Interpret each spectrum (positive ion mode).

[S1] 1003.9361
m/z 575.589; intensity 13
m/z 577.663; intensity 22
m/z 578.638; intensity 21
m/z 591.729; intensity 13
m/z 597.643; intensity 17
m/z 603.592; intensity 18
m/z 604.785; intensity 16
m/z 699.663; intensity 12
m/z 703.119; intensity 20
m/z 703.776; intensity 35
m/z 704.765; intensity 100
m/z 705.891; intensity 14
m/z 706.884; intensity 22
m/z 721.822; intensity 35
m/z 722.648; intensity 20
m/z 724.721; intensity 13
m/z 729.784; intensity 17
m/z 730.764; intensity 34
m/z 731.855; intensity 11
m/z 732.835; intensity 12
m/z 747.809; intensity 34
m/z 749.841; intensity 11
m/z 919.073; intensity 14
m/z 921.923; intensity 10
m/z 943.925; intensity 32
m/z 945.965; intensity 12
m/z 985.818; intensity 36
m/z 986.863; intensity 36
Ion formula probably C63H123N2O6+. This ion alone may not settle the call. tR 1853 s.

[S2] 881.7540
m/z 577.567; intensity 12
m/z 580.667; intensity 4
m/z 597.546; intensity 10; id C37H73O5+
m/z 598.544; intensity 12
m/z 599.562; intensity 100; id C37H75O5+
m/z 600.531; intensity 14
m/z 601.535; intensity 7
m/z 603.576; intensity 8
m/z 608.612; intensity 3
m/z 623.570; intensity 4
m/z 624.568; intensity 13
m/z 625.571; intensity 72
m/z 626.611; intensity 7
Likely formula C55H102O6 ([M+Na]+, ion C55H102NaO6+). Likely class: Glycerolipids. This scan alone may not settle the call. tR 1787 s.

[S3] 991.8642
m/z 601.586; intensity 7
m/z 623.559; intensity 96; id C39H75O5+
m/z 624.579; intensity 4
m/z 625.590; intensity 7; id C43H77O2+
m/z 685.669; intensity 3
m/z 687.668; intensity 8
m/z 689.713; intensity 10
m/z 707.658; intensity 4
m/z 709.676; intensity 100
m/z 710.873; intensity 6
m/z 711.687; intensity 85; id C45H91O5+
m/z 735.647; intensity 6; id C46H87O6+
m/z 737.705; intensity 4
Ion formula probably C65H115O6+. This scan alone may not settle the call. tR 1811 s.

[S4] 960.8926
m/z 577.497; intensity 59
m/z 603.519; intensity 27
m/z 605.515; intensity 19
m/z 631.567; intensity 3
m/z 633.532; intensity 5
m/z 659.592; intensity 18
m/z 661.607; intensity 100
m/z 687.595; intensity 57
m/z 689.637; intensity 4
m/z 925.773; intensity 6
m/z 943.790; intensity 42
The ion is C61H118NO6+. This scan alone may not settle the call. tR 1793 s.

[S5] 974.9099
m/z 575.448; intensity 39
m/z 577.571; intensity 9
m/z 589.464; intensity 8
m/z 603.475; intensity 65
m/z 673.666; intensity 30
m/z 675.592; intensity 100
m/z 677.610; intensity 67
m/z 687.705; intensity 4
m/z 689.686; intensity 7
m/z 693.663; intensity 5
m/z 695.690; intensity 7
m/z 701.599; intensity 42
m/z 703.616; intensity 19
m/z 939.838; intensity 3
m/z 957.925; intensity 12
Ion formula probably C62H120NO6+. tR 1830 s.

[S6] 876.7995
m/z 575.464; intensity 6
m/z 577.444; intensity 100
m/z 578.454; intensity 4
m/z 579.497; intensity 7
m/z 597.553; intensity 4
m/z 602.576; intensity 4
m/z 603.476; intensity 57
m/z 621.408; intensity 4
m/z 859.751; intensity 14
The ion is C55H106NO6+. This scan alone may not settle the call. Some main peaks are unassigned, so the spectrum may be mixed. tR 1820 s.

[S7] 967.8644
m/z 577.571; intensity 7; id C42H73+
m/z 599.562; intensity 91; id C37H75O5+
m/z 600.551; intensity 17
m/z 605.627; intensity 4
m/z 627.616; intensity 48
m/z 628.627; intensity 9
m/z 655.656; intensity 5
m/z 661.678; intensity 5
m/z 663.685; intensity 12
m/z 683.670; intensity 52; id C47H87O2+
m/z 684.718; intensity 12
m/z 685.699; intensity 93
m/z 686.692; intensity 20
m/z 689.698; intensity 11; id C50H89+
m/z 690.726; intensity 3
m/z 711.720; intensity 100; id C46H95O4+
m/z 712.714; intensity 21
Ion formula probably C63H115O6+. tR 1851 s.

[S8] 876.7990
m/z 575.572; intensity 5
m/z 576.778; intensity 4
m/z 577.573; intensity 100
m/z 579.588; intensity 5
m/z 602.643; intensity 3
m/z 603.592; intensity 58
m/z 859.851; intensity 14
The ion is C55H106NO6+. This scan alone may not settle the call. tR 1783 s.

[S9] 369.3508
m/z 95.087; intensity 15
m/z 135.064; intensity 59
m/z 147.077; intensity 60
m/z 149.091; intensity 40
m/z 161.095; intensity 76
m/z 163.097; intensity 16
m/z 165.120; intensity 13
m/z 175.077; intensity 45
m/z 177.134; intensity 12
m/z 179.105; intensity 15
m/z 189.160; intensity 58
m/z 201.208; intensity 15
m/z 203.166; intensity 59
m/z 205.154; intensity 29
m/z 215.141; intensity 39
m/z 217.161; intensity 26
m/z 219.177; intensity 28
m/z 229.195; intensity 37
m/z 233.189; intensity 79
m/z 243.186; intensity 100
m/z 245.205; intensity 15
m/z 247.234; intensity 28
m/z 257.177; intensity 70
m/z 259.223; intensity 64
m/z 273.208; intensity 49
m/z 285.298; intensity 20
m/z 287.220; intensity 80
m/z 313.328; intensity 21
The ion is C27H45+. This scan alone may not settle the call. Some main peaks are unassigned, so the spectrum may be mixed. tR 1857 s.

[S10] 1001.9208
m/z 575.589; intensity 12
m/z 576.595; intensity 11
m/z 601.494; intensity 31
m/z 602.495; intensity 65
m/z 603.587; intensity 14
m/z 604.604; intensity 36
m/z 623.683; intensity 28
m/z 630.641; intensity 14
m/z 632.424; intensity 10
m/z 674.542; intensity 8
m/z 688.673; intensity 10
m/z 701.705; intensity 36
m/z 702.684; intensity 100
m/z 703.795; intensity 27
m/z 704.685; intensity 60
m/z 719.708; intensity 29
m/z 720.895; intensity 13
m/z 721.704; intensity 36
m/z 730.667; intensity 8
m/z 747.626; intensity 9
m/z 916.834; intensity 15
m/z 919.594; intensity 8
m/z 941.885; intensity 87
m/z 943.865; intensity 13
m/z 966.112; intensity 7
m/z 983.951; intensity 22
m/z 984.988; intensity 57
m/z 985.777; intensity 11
Ion formula probably C63H121N2O6+. This ion alone may not settle the call. tR 1798 s.

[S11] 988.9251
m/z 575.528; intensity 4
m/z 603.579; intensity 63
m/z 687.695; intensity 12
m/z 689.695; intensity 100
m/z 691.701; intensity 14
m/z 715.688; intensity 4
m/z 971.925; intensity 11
Ion formula probably C63H122NO6+. tR 1852 s.

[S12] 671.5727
m/z 95.085; intensity 3
m/z 109.101; intensity 3
m/z 135.117; intensity 3
m/z 147.117; intensity 6; id C11H15+
m/z 149.133; intensity 3
m/z 161.133; intensity 7; id C12H17+
m/z 175.148; intensity 4
m/z 303.229; intensity 100; id C18H32NaO2+
m/z 369.351; intensity 18; id C27H45+
m/z 671.573; intensity 83; id precursor
Tentatively the lipid CE 18:2 (C45H76O2, [M+Na]+). tR 1788 s.

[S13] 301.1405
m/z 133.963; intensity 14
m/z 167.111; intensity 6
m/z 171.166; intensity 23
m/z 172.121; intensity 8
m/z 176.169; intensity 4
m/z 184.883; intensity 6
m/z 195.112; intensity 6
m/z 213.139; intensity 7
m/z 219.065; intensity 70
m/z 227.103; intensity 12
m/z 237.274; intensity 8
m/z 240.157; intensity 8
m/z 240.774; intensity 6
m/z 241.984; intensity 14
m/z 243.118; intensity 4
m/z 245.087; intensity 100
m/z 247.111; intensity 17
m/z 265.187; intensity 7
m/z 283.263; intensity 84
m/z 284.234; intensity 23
Ion formula probably C16H22NaO4+. Some main peaks are unassigned, so the spectrum may be mixed. tR 1849 s.

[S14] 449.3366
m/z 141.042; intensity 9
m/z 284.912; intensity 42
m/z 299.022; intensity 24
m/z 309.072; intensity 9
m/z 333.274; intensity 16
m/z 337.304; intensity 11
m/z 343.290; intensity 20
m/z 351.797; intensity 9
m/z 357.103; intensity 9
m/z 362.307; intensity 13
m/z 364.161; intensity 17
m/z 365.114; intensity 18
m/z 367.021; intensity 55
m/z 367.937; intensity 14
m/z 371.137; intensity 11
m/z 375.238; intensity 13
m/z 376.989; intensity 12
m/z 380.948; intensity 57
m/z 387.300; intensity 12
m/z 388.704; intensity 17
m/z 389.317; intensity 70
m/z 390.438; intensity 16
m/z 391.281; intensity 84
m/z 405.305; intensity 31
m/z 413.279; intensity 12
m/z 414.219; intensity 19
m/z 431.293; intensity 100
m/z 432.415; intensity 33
Ion formula probably C26H45N2O4+. This scan alone may not settle the call. Some main peaks are unassigned, so the spectrum may be mixed. tR 1817 s.

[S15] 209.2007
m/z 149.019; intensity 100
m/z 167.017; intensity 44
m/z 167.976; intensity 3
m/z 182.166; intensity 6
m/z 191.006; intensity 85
Likely siloxane background ion. This scan alone may not settle the call. tR 1873 s.

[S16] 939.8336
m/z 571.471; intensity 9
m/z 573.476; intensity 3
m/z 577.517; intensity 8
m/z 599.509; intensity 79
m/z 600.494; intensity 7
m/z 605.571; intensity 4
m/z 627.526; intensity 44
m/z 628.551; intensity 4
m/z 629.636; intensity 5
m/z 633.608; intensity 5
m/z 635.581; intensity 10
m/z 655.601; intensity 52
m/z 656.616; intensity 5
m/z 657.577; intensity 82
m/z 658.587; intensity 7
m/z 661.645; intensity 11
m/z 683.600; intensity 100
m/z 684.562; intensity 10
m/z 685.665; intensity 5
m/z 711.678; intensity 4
The ion is C59H112NaO6+. This scan alone may not settle the call. tR 1799 s.

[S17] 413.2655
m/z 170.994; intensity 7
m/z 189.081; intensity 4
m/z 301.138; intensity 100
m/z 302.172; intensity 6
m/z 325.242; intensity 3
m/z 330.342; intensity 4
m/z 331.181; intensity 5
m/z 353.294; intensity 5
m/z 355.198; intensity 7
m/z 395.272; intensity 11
Ion formula probably C24H38NaO4+. tR 1827 s.

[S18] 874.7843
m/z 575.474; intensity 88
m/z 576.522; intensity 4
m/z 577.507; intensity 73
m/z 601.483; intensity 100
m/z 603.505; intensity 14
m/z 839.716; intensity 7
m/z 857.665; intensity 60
Ion formula probably C55H104NO6+. Some main peaks are unassigned, so the spectrum may be mixed. tR 1786 s.

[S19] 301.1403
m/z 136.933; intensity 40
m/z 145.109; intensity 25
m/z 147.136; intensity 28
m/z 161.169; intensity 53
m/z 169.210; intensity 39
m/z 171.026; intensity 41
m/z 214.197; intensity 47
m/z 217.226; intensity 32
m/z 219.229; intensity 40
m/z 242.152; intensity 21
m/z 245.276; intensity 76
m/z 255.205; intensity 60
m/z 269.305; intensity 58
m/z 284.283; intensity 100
Ion formula probably C16H22NaO4+. This scan alone may not settle the call. Some main peaks are unassigned, so the spectrum may be mixed. tR 1781 s.

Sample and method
Instrument: LTQ Velos ETD
Study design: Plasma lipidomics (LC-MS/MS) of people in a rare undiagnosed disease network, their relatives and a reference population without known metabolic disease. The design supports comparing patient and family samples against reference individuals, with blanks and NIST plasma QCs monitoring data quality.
Method: LC-MS/MS lipidomics positive mode
Run type: pooled QC
Dataset: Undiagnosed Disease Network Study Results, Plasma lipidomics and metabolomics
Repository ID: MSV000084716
